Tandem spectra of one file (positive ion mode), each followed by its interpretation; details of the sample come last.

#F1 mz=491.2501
strong (>30%): 245.1290 [C14H17N2O2+] 263.1393 [C14H19N2O3+]
medium (5-30%): 120.0814 [C8H10N+] 136.0759 [C8H10NO+] 154.0743 183.1499 [C10H19N2O+] 201.1232 [C9H17N2O3+] 211.1440 [C11H19N2O2+] 217.1336 [C13H17N2O+] 229.1186 [C10H17N2O4+] 233.1288 [C13H17N2O2+] 246.1320 261.1234 [C14H17N2O3+] 264.1420 279.1332
weak (<5%): 102.0553 116.0710 166.0866 [C9H12NO2+] 181.0969 199.1070 209.0919 227.1034
What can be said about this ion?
Ion C24H35N4O7+, likely [M+H]+ of C24H34N4O7; structure open. Class: Carboxylic acids and derivatives. A better scan would help confirm this. (p = 0.93). RT 3.1 min.
Ranked candidates for C24H34N4O7 [M+H]+: CCC(C)C(NC(=O)C(N)CC(=O)O)C(=O)N1CCCC1C(=O)NC(Cc1ccccc1)C(=O)O, p=12%; CC(C)C(NC(=O)C(N)CCC(=O)O)C(=O)N1CCCC1C(=O)NC(Cc1ccccc1)C(=O)O (in silico), p=11%; something else, p=77%

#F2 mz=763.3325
strong (>30%): 244.1654 [C11H22N3O3+] 699.3342 763.3322 [C35H51N6O11S+ (precursor)]
medium (5-30%): 129.1030 [C6H13N2O+] 147.1133 [C6H15N2O2+] 212.0557 217.1334 [C13H17N2O+] 226.1556 [C11H20N3O2+] 245.1689 276.0532 309.1074 314.1695 345.1107 346.1139 373.1058 428.1815 492.1776 520.1726 700.3358 701.3378
weak (<5%): 184.0601 488.2864
Best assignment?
Ion formula probably C35H51N6O11S+. (p = 0.59). RT 3.2 min.

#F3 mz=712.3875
strong (>30%): 183.1495 [C10H19N2O+] 211.1443 [C11H19N2O2+] 217.1189 312.1921 427.2551
medium (5-30%): 116.0706 [C5H10NO2+] 187.0715 212.1474 215.1391 [C10H19N2O3+] 218.1221 268.1653 [C13H22N3O3+] 286.1394 294.1806 313.1949 383.1918 409.2434 428.2570 496.2763 498.2551 597.3232 598.3256 712.3845 [C32H54N7O11+ (precursor)]
Annotation?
Ion formula probably C32H54N7O11+. (p = 0.59). RT 3.2 min.

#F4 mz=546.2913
strong (>30%): 233.1288 [C13H17N2O2+] 261.1235 [C14H17N2O3+]
medium (5-30%): 116.0705 [C5H10NO2+] 136.0759 [C8H10NO+] 143.1177 [C7H15N2O+] 234.1310 262.1255 279.1334 376.1857 377.1878
weak (<5%): 115.0861 171.1126 [C8H15N2O2+] 268.1646 280.1359 289.1539
What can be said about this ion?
Tentatively CC(N)C(=O)NC(C(=O)N1CCCC1C(=O)NC(Cc1ccc(O)cc1)C(=O)N1CCCC1C(=O)O)C(C)C or a related isomer (C27H39N5O7, [M+H]+). (p = 0.64). RT 3.2 min.
Ranked candidates for C27H39N5O7 [M+H]+: CC(N)C(=O)NC(C(=O)N1CCCC1C(=O)NC(Cc1ccc(O)cc1)C(=O)N1CCCC1C(=O)O)C(C)C, p=64%; something else, p=36%

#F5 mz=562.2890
strong (>30%): 229.1547 [C11H21N2O3+]
medium (5-30%): 104.0526 [C4H10NS+] 110.0721 [C5H8N3+] 116.0727 129.1026 [C6H13N2O+] 157.0949 169.1326 [C9H17N2O+] 175.1067 [C7H15N2O3+] 183.1493 [C10H19N2O+] 185.0924 [C8H13N2O3+] 201.1225 [C9H17N2O3+] 203.1021 [C8H15N2O4+] 213.1248 [C10H17N2O3+] 217.1191 [C9H17N2O4+] 230.1093 230.1570 233.1273 244.1263 [C5H18N5O6+] 244.1631 [C11H22N3O3+] 245.1154 263.1390 [C14H19N2O3+] 360.1950
Annotation?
Ion C24H44N5O8S+, likely [M+H]+ of C24H43N5O8S; structure open. A better scan would help confirm this. (p = 0.85). RT 3.2 min.

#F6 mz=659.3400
strong (>30%): 245.1145
medium (5-30%): 217.1340 [C13H17N2O+] 246.1176 268.1656 [C13H22N3O3+] 489.2345
weak (<5%): 169.0973 171.1129 218.1367 387.2376 392.1804 415.2334 490.2383 657.3242 659.3380 [C32H47N6O9+ (precursor)]
What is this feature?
Likely CC(NC(=O)C(N)C(C)C)C(=O)N1CCCC1C(=O)NC(Cc1ccccc1)C(=O)N1CCCC1C(=O)NC(CCC(=O)O)C(=O)O or a close isomer (C32H46N6O9, [M+H]+). Class: Carboxylic acids and derivatives. (p = 0.80). RT 3.3 min.
Ranked candidates for C32H46N6O9 [M+H]+: CC(NC(=O)C(N)C(C)C)C(=O)N1CCCC1C(=O)NC(Cc1ccccc1)C(=O)N1CCCC1C(=O)NC(CCC(=O)O)C(=O)O, p=80%; something else, p=20%

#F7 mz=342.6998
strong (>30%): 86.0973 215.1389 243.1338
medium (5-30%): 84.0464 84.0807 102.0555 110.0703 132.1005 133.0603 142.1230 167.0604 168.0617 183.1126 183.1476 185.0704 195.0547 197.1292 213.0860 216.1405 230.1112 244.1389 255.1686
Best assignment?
Small ions: 102.0555 C4H8NO2+, 86.0973 C5H12N+, 84.0807 C5H10N+. Possible markers: 86.0973 (leucine or isoleucine immonium). No confident formula. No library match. RT 3.3 min.

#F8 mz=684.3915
strong (>30%): 215.1392 [C10H19N2O3+] 230.1133 243.1337 356.2174
medium (5-30%): 129.1010 183.1499 [C10H19N2O+] 185.0907 185.1650 [C10H21N2O+] 197.1290 [C10H17N2O2+] 211.1437 [C11H19N2O2+] 213.0884 217.1224 [C14H17O2+] 226.1187 [C10H16N3O3+] 229.1548 [C11H21N2O3+] 231.1150 244.1353 314.1698 351.2013 357.2212 427.2904 455.2866 472.2386
What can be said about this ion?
Ion C31H54N7O10+, likely [M+H]+ of C31H53N7O10; structure open. (p = 0.90). RT 3.3 min.

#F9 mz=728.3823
strong (>30%): 284.1240 397.2080 514.2865
medium (5-30%): 155.0820 [C7H11N2O2+] 187.1096 [C8H15N2O3+] 231.1693 [C11H23N2O3+] 243.1332 245.1167 256.1297 285.1260 286.1765 369.2129 398.2097 515.2900 611.3040 728.3859 [C32H54N7O12+ (precursor)]
weak (<5%): 212.1028 [C9H14N3O3+] 229.1554 [C11H21N2O3+] 230.1124 300.1551 316.1509 498.2173
What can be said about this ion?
Ion formula probably C32H54N7O12+. (p = 0.56). RT 3.3 min.

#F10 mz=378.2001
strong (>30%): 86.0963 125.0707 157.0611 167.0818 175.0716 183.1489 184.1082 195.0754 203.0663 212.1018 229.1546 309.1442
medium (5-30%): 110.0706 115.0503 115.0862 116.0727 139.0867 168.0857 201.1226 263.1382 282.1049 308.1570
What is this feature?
Probably not a sample metabolite as such: magnesium adduct ion, MgC18H30N2O5+. (p = 0.60). RT 3.4 min.

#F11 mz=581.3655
strong (>30%): 169.1339 [C9H17N2O+] 197.1288 [C10H17N2O2+] 215.1391 [C10H19N2O3+] 272.1606 [C12H22N3O4+] 581.3655 [C28H49N6O7+ (precursor)]
medium (5-30%): 110.0715 [C5H8N3+] 127.0864 [C6H11N2O+] 155.0818 [C7H11N2O2+] 170.1360 198.1308 216.1427 226.1553 [C11H20N3O2+] 254.1507 [C12H20N3O3+] 273.1628 310.2121 339.2385 367.2332 385.2438
weak (<5%): 116.0704 [C5H10NO2+] 183.1492 [C10H19N2O+] 223.1562 386.2461
Which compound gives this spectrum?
Tentatively CC(C)CC(NC(=O)C(NC(=O)C1CCCN1)C(C)C)C(=O)NCC(=O)N1CCCC1C(=O)NC(C(=O)O)C(C)C or a related isomer (C28H48N6O7, [M+H]+). (p = 0.51). RT 3.4 min.
Ranked candidates for C28H48N6O7 [M+H]+: CC(C)CC(NC(=O)C(NC(=O)C1CCCN1)C(C)C)C(=O)NCC(=O)N1CCCC1C(=O)NC(C(=O)O)C(C)C, p=20%; something else, p=80%

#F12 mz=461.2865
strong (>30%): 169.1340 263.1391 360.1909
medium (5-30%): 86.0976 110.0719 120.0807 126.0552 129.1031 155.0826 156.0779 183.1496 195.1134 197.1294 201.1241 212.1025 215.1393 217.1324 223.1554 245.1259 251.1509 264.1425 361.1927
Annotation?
Small ions: 86.0976 C5H12N+. Candidate ion formulas, none certain: C22H41N2O8+ (score 0.12, explains 100%). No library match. RT 3.4 min.

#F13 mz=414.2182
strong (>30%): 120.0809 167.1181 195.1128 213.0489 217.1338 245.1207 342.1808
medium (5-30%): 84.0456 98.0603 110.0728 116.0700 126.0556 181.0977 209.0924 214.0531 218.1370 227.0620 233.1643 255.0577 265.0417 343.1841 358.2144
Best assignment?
Small ions: 116.0700 C5H10NO2+, 84.0456 C4H6NO+. No confident formula. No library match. RT 3.4 min.

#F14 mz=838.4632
strong (>30%): 230.1142 337.2232 365.2185 594.3248
medium (5-30%): 155.0817 [C7H11N2O2+] 169.1336 [C9H17N2O+] 183.1493 [C10H19N2O+] 211.1446 [C11H19N2O2+] 215.1391 [C10H19N2O3+] 217.1327 [C13H17N2O+] 245.1287 252.1339 258.1082 338.2269 366.2210 440.2521 577.2983 581.3586 595.3268 609.3394 610.3398 741.3923 [C36H53N8O9+ loss of C2H11NO3]
What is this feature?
Ion C38H64N9O12+, likely [M+H]+ of C38H63N9O12; structure open. A better scan would help confirm this. (p = 0.85). RT 3.4 min.
Ranked candidates for C38H63N9O12 [M+H]+: CC(C)CC(NC(=O)C(NC(=O)C1CCCN1C(=O)C(CCC(=O)O)NC(=O)C(N)CCC(N)=O)C(C)C)C(=O)NCC(=O)N1CCCC1C(=O)NC(C(=O)O)C(C)C, p=10%; something else, p=90%

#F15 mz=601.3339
strong (>30%): 116.0719 [C5H10NO2+] 136.0860 [C7H10N3+] 183.1496 [C10H19N2O+] 211.1441 [C11H19N2O2+] 217.1320 226.1194 [C10H16N3O3+] 229.1537 [C11H21N2O3+] 244.1288 [C10H18N3O4+] 245.1281 [C14H17N2O2+] 249.1701 277.1659 326.2073 358.2071 [C15H28N5O5+] 487.3012
medium (5-30%): 120.0813 [C8H10N+] 147.0775 [C5H11N2O3+] 155.0818 [C7H11N2O2+] 164.0815 [C8H10N3O+] 218.1351 227.1033 246.1283 [C18H16N+] 486.2688 [C25H36N5O5+]
Annotation?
Ion C30H45N6O7+, likely [M+H]+ of C30H44N6O7; structure open. A better scan would help confirm this. (p = 0.88). RT 3.5 min.

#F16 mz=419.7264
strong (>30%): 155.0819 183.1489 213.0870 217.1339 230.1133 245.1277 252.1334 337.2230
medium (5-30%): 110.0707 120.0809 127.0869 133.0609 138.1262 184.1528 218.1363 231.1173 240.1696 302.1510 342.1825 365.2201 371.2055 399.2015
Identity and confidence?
No confident formula. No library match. RT 3.5 min.

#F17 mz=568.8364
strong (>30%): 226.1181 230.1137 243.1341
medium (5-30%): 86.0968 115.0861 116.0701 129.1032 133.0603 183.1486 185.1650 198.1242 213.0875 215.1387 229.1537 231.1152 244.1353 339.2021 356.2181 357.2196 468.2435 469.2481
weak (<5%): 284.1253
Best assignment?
Small ions: 116.0701 C5H10NO2+, 115.0861 C5H11N2O+, 86.0968 C5H12N+. No confident formula. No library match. RT 3.5 min.

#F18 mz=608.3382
strong (>30%): 183.1492 [C10H19N2O+] 211.1440 [C11H19N2O2+] 320.1599 326.2068
medium (5-30%): 116.0705 [C5H10NO2+] 184.1524 195.1128 [C10H15N2O2+] 197.1282 [C10H17N2O2+] 212.1470 213.1234 [C10H17N2O3+] 223.1071 [C11H15N2O3+] 229.1552 [C11H21N2O3+] 255.1450 283.1402 321.1621 352.1965 380.1924 381.1939 405.2475 433.2424 465.2793 [C22H37N6O5+] 493.2750
Identity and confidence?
Ion C28H46N7O8+, likely [M+H]+ of C28H45N7O8; structure open. (p = 0.85). RT 3.6 min.

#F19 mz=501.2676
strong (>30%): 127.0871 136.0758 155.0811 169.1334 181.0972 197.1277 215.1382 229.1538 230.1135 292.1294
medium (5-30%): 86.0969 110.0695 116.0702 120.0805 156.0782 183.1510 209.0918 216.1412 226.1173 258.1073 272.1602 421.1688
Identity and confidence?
Small ions: 116.0702 C5H10NO2+, 86.0969 C5H12N+. No confident formula. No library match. RT 3.6 min.

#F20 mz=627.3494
strong (>30%): 229.1553 [C11H21N2O3+] 286.1758 [C13H24N3O4+] 383.2290
medium (5-30%): 127.0873 [C6H11N2O+] 155.0820 [C7H11N2O2+] 183.1490 [C10H19N2O+] 217.1339 [C13H17N2O+] 230.1576 245.1280 [C14H17N2O2+] 270.1440 287.1786 337.2223 384.2316 530.2958 [C27H40N5O6+ loss of C5H7NO] 627.3486 [C32H47N6O7+ (precursor)]
weak (<5%): 218.1366 240.1712 252.1343 [C12H18N3O3+] 365.2184 385.2338 399.2013 531.2974
Best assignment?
Likely Isoleucine, L-prolyl-phenylalanyl-prolylglycyl-prolyl-, CCC(C)C(NC(=O)C1CCCN1C(=O)CNC(=O)C1CCCN1C(=O)C(Cc1ccccc1)NC(=O)C1CCCN1)C(=O)O or a close isomer (C32H46N6O7, [M+H]+). (p = 0.71). RT 3.6 min.
Ranked candidates for C32H46N6O7 [M+H]+: Isoleucine, L-prolyl-phenylalanyl-prolylglycyl-prolyl-, CCC(C)C(NC(=O)C1CCCN1C(=O)CNC(=O)C1CCCN1C(=O)C(Cc1ccccc1)NC(=O)C1CCCN1)C(=O)O, p=71%; CC(C)CC(NC(=O)C1CCCN1C(=O)CNC(=O)C1CCCN1C(=O)C(Cc1ccccc1)NC(=O)C1CCCN1)C(=O)O (in silico), p=3%; something else, p=26%

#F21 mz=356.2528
strong (>30%): 98.0966 [C6H12N+] 154.1589 [C10H20N+] 197.1643 [C11H21N2O+] 211.1795 [C12H23N2O+] 243.1691 [C12H23N2O3+]
medium (5-30%): 86.0970 [C5H12N+] 110.0699 [C5H8N3+] 112.1119 [C7H14N+] 116.0712 [C5H10NO2+] 120.0791 [C8H10N+] 126.0905 [C7H12NO+] 136.0798 155.1616 197.1275 [C10H17N2O2+] 198.1701 210.1022 211.1050 239.1757 [C13H23N2O2+] 244.1733 249.1129 256.1087 309.1696
Identity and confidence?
Ion formula probably C18H34N3O4+. A better scan would help confirm this. (p = 0.72). RT 3.6 min.

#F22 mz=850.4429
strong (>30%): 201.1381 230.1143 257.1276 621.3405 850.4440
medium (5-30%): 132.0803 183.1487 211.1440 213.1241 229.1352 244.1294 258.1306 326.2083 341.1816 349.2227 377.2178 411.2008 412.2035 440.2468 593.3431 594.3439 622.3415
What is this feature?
No confident formula. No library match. RT 3.7 min.

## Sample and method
Source given for the study: environmental samples
Instrument: maXis
Preparation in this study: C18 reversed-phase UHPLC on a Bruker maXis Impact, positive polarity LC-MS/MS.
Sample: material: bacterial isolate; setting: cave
Study: Cave Bacteria Metabolic Profiling
Tags: Cave Bacteria
Accession: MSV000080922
